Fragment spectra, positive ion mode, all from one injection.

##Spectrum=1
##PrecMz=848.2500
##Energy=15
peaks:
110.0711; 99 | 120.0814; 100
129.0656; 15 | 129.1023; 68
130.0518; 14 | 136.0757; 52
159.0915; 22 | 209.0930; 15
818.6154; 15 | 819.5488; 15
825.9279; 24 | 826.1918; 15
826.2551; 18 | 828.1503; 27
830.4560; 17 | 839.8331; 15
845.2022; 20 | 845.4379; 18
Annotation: Small ions: 159.0915 C10H11N2+, 129.1023 C6H13N2O+, 129.0656 C5H9N2O2+, 120.0814 C8H10N+, 110.0711 C5H8N3+. Possible markers: 159.0915 (tryptophan immonium), 120.0814 (phenylalanine immonium), 110.0711 (histidine immonium). The spectrum may be mixed. It comes off at 622 s.

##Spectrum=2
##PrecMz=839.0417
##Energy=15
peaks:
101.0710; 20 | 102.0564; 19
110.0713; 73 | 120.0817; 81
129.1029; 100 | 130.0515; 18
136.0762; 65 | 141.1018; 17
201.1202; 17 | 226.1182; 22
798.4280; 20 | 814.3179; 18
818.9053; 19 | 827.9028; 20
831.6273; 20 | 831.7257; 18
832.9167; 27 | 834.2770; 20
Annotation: Small ions: 136.0762 C8H10NO+, 129.1029 C6H13N2O+, 120.0817 C8H10N+, 110.0713 C5H8N3+, 101.0710 C4H9N2O+. Possible markers: 136.0762 (tyrosine immonium), 120.0817 (phenylalanine immonium), 110.0713 (histidine immonium). The spectrum may be mixed. It comes off at 623 s.

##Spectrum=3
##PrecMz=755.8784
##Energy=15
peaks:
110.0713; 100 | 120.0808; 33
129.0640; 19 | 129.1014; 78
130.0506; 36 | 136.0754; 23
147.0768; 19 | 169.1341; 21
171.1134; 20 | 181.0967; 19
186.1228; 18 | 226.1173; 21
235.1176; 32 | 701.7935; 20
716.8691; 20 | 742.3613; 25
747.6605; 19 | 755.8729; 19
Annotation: Reads as multiply charged ion. This ion alone may not settle the call. (p = 0.90) The spectrum may be mixed. It comes off at 594 s.

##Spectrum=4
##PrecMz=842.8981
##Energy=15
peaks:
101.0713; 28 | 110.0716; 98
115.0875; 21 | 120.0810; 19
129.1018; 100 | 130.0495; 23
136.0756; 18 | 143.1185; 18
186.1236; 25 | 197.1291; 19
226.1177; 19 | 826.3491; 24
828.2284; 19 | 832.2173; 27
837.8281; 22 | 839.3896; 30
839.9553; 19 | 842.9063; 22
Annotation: Small ions: 143.1185 C7H15N2O+, 130.0495 C5H8NO3+, 120.0810 C8H10N+, 115.0875 C5H11N2O+, 101.0713 C4H9N2O+. Possible markers: 120.0810 (phenylalanine immonium). The spectrum may be mixed. It comes off at 596 s.

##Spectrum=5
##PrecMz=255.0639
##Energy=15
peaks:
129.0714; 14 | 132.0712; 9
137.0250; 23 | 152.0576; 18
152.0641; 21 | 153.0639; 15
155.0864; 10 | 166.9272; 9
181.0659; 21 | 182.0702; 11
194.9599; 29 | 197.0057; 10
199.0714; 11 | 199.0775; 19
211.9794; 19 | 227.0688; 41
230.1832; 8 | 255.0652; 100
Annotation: The ion is C15H11O4+. This scan alone may not settle the call. Much of the strong signal is not assigned to this ion. It comes off at 618 s.

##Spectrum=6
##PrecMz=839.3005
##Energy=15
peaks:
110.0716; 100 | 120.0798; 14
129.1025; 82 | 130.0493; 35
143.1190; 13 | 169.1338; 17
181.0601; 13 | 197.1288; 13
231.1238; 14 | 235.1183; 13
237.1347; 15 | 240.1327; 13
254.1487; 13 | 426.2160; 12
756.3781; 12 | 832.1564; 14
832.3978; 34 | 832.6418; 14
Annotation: Small ions: 169.1338 C9H17N2O+, 130.0493 C5H8NO3+, 129.1025 C6H13N2O+, 110.0716 C5H8N3+. Possible markers: 110.0716 (histidine immonium). The spectrum may be mixed. It comes off at 591 s.

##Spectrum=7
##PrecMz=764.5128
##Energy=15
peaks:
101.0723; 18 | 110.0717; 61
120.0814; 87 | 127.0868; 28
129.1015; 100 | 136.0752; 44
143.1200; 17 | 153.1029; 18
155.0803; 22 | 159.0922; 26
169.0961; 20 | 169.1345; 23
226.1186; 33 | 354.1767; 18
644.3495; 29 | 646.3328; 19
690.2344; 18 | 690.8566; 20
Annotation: Small ions: 169.1345 C9H17N2O+, 159.0922 C10H11N2+, 153.1029 C8H13N2O+, 127.0868 C6H11N2O+, 120.0814 C8H10N+. Possible markers: 159.0922 (tryptophan immonium), 120.0814 (phenylalanine immonium). The spectrum may be mixed. It comes off at 609 s.

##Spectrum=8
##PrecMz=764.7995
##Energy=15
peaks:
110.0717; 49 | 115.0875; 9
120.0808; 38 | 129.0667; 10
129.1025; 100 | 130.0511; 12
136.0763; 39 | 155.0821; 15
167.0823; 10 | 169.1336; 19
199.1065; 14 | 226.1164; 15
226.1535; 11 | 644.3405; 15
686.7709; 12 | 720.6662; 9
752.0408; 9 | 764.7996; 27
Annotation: Small ions: 155.0821 C7H11N2O2+, 136.0763 C8H10NO+, 129.1025 C6H13N2O+, 120.0808 C8H10N+, 115.0875 C5H11N2O+. Possible markers: 136.0763 (tyrosine immonium), 120.0808 (phenylalanine immonium). The spectrum may be mixed. It comes off at 606 s.

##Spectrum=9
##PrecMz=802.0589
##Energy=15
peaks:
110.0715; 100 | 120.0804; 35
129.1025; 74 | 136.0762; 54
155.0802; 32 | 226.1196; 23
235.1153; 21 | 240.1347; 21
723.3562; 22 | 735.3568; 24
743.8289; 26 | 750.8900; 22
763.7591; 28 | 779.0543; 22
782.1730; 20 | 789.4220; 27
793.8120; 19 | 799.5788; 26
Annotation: Small ions: 136.0762 C8H10NO+, 129.1025 C6H13N2O+, 120.0804 C8H10N+, 110.0715 C5H8N3+. Possible markers: 136.0762 (tyrosine immonium), 120.0804 (phenylalanine immonium), 110.0715 (histidine immonium). The spectrum may be mixed. It comes off at 615 s.

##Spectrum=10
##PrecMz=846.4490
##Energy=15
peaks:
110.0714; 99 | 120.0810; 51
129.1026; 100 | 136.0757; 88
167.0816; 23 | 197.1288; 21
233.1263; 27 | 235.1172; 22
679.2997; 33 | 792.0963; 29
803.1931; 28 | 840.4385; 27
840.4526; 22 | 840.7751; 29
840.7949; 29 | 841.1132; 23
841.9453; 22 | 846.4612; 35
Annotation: Small ions: 129.1026 C6H13N2O+, 120.0810 C8H10N+, 110.0714 C5H8N3+. Possible markers: 120.0810 (phenylalanine immonium), 110.0714 (histidine immonium). The spectrum may be mixed. It comes off at 607 s.

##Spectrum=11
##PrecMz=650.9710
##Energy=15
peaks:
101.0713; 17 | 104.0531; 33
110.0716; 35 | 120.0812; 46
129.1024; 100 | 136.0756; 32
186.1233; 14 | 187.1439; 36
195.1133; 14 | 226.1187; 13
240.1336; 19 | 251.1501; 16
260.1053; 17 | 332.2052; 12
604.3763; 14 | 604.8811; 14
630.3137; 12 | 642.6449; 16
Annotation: Small ions: 129.1024 C6H13N2O+, 120.0812 C8H10N+, 101.0713 C4H9N2O+. Possible markers: 120.0812 (phenylalanine immonium). The spectrum may be mixed. It comes off at 600 s.

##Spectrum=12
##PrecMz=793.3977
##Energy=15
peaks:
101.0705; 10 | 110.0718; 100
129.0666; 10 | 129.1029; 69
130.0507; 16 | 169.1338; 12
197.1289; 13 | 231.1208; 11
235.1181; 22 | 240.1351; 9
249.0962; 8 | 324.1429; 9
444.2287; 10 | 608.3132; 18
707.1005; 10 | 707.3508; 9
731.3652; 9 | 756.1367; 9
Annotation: Small ions: 169.1338 C9H17N2O+, 130.0507 C5H8NO3+, 129.1029 C6H13N2O+, 101.0705 C4H9N2O+. The spectrum may be mixed. It comes off at 584 s.

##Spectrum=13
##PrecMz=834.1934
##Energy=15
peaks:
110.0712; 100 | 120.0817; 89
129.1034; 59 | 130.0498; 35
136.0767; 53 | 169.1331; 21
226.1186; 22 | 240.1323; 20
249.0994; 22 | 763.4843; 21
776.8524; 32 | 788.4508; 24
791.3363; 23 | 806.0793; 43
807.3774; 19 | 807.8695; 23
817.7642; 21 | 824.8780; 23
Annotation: Small ions: 130.0498 C5H8NO3+, 120.0817 C8H10N+, 110.0712 C5H8N3+. Possible markers: 120.0817 (phenylalanine immonium), 110.0712 (histidine immonium). The spectrum may be mixed. It comes off at 620 s.

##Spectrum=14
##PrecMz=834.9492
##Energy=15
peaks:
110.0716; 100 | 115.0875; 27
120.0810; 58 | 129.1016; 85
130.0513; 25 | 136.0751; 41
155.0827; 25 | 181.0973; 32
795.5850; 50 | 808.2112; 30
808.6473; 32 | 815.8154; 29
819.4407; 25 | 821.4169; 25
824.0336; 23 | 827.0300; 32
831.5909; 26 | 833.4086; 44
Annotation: Small ions: 120.0810 C8H10N+, 110.0716 C5H8N3+. Possible markers: 120.0810 (phenylalanine immonium), 110.0716 (histidine immonium). The spectrum may be mixed. It comes off at 616 s.

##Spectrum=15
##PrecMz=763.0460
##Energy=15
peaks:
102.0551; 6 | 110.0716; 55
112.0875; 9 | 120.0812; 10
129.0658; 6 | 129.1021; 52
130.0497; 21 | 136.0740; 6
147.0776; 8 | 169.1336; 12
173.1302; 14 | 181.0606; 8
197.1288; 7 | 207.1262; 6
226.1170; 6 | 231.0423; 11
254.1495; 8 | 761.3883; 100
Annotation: Small ions: 130.0497 C5H8NO3+, 129.0658 C5H9N2O2+, 120.0812 C8H10N+, 102.0551 C4H8NO2+. The spectrum may be mixed. It comes off at 595 s.

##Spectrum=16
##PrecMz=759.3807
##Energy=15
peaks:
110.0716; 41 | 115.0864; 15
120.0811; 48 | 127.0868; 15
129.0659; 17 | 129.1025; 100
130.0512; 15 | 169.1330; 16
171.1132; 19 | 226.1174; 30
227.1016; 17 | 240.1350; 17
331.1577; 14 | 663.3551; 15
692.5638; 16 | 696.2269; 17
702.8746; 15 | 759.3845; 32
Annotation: Small ions: 171.1132 C8H15N2O2+, 129.1025 C6H13N2O+, 129.0659 C5H9N2O2+, 127.0868 C6H11N2O+, 120.0811 C8H10N+, 115.0864 C5H11N2O+, 110.0716 C5H8N3+. Possible markers: 120.0811 (phenylalanine immonium), 110.0716 (histidine immonium). The spectrum may be mixed. It comes off at 609 s.

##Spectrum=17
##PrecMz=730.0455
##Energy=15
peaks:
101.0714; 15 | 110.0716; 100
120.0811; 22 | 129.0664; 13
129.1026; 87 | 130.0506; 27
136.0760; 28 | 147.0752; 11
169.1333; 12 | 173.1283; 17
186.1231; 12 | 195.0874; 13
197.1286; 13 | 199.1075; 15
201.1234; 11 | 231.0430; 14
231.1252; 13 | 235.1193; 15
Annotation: Small ions: 136.0760 C8H10NO+, 130.0506 C5H8NO3+, 129.1026 C6H13N2O+, 129.0664 C5H9N2O2+, 120.0811 C8H10N+, 110.0716 C5H8N3+, 101.0714 C4H9N2O+. Possible markers: 136.0760 (tyrosine immonium), 120.0811 (phenylalanine immonium), 110.0716 (histidine immonium). The spectrum may be mixed. It comes off at 590 s.

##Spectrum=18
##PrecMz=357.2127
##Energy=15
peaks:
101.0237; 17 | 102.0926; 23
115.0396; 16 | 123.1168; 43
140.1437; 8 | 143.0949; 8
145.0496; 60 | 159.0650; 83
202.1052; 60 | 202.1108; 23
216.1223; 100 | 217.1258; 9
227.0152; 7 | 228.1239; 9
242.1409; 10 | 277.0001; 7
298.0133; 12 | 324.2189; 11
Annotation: Probably not a sample metabolite as such: magnesium adduct ion, MgC17H34N2O2Cl+. (p = 0.51). It comes off at 578 s.

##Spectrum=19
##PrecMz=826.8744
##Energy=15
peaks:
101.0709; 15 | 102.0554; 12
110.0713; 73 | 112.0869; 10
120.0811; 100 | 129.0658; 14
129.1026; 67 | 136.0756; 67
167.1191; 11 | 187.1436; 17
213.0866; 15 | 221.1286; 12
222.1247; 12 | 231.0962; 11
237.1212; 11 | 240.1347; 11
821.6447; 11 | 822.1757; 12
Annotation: Small ions: 129.1026 C6H13N2O+, 129.0658 C5H9N2O2+, 120.0811 C8H10N+, 112.0869 C5H10N3+, 110.0713 C5H8N3+, 102.0554 C4H8NO2+, 101.0709 C4H9N2O+. Possible markers: 120.0811 (phenylalanine immonium), 110.0713 (histidine immonium). The spectrum may be mixed. It comes off at 621 s.

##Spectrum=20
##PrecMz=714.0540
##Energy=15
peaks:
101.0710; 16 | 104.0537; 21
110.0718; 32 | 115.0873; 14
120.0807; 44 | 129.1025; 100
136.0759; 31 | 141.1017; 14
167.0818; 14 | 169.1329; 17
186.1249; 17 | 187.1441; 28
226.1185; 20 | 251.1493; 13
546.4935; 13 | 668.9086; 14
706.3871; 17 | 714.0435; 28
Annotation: Small ions: 167.0818 C8H11N2O2+, 136.0759 C8H10NO+, 129.1025 C6H13N2O+, 120.0807 C8H10N+, 115.0873 C5H11N2O+, 101.0710 C4H9N2O+. Possible markers: 136.0759 (tyrosine immonium), 120.0807 (phenylalanine immonium). The spectrum may be mixed. It comes off at 601 s.

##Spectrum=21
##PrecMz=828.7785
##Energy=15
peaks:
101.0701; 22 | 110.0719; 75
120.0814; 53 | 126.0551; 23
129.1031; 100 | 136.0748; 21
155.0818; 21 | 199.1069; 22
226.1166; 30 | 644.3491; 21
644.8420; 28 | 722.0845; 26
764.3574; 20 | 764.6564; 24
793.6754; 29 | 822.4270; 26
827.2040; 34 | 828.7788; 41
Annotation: Small ions: 155.0818 C7H11N2O2+, 129.1031 C6H13N2O+, 126.0551 C6H8NO2+, 120.0814 C8H10N+. Possible markers: 120.0814 (phenylalanine immonium). The spectrum may be mixed. It comes off at 610 s.

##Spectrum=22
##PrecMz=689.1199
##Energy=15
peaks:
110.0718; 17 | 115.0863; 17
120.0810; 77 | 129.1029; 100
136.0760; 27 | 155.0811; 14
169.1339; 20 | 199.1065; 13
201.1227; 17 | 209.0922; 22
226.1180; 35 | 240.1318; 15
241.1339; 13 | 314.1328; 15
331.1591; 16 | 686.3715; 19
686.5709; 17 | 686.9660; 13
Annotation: Small ions: 169.1339 C9H17N2O+, 136.0760 C8H10NO+, 129.1029 C6H13N2O+, 120.0810 C8H10N+, 115.0863 C5H11N2O+. Possible markers: 136.0760 (tyrosine immonium), 120.0810 (phenylalanine immonium). The spectrum may be mixed. It comes off at 608 s.

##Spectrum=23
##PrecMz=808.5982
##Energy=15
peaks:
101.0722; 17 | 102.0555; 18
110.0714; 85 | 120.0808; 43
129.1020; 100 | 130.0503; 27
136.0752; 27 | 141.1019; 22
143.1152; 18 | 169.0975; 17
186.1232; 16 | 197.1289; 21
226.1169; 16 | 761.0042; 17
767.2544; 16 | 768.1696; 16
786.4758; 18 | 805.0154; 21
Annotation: Small ions: 169.0975 C8H13N2O2+, 130.0503 C5H8NO3+, 120.0808 C8H10N+, 110.0714 C5H8N3+, 102.0555 C4H8NO2+. Possible markers: 120.0808 (phenylalanine immonium), 110.0714 (histidine immonium). The spectrum may be mixed. It comes off at 617 s.

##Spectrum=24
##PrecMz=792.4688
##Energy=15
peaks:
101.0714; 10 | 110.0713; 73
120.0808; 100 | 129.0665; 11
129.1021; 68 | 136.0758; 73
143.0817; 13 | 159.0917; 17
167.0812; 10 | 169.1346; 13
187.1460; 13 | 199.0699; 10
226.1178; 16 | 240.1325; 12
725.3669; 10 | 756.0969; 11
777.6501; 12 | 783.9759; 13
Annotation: Small ions: 169.1346 C9H17N2O+, 159.0917 C10H11N2+, 143.0817 C6H11N2O2+, 136.0758 C8H10NO+, 129.0665 C5H9N2O2+, 120.0808 C8H10N+, 110.0713 C5H8N3+, 101.0714 C4H9N2O+. Possible markers: 159.0917 (tryptophan immonium), 136.0758 (tyrosine immonium), 120.0808 (phenylalanine immonium). The spectrum may be mixed. It comes off at 621 s.

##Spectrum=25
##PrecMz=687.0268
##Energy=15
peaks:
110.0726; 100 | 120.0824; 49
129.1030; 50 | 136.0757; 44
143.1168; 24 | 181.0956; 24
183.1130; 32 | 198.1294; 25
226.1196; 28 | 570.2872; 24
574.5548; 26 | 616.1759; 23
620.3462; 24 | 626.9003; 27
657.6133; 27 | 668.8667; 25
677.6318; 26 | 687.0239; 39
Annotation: Small ions: 129.1030 C6H13N2O+. The spectrum may be mixed. It comes off at 579 s.

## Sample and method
Mass spectrometer: Waters SYNAPT G2-S
